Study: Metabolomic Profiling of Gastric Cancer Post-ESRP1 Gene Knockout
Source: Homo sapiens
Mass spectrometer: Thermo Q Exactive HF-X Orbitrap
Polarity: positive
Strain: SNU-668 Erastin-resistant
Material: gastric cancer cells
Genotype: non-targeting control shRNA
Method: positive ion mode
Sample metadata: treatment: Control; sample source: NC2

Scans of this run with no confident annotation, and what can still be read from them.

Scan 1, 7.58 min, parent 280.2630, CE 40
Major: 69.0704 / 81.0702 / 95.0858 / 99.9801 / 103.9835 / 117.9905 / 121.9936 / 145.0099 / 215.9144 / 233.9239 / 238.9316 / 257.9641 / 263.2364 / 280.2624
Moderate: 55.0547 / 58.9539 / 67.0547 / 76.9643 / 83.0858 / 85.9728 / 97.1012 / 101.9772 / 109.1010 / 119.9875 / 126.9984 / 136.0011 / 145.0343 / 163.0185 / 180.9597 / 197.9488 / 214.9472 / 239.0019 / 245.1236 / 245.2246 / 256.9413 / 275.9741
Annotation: The ion is C18H34NO+. A better scan would help confirm this. Much of the strong signal is not assigned to this ion. The spectrum may be mixed.

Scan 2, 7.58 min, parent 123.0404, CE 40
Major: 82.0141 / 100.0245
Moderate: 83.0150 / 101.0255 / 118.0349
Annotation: Reads as magnesium adduct ion (MgC4H7N2O+). (p = 0.75)

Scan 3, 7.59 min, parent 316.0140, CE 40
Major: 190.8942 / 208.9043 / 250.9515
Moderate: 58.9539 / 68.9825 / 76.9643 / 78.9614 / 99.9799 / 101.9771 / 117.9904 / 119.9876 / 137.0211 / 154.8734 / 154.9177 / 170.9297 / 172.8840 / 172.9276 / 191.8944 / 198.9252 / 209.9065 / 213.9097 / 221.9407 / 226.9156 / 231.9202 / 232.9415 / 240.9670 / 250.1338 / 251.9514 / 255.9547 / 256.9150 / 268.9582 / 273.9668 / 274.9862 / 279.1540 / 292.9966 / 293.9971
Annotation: Likely inorganic or metal-containing ion. (p = 0.80)
